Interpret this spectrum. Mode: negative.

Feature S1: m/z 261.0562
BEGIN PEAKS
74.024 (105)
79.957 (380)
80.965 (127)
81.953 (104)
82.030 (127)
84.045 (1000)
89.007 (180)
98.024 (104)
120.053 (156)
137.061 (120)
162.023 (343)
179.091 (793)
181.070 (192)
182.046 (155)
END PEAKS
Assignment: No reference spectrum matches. No confident formula. Small ions: 98.024 C4H4NO2-, 84.045 C4H6NO-, 82.030 C4H4NO-, 74.024 C2H4NO2-. Energy setting: 40.

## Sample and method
Organism listed for the study: Homo sapiens
Study: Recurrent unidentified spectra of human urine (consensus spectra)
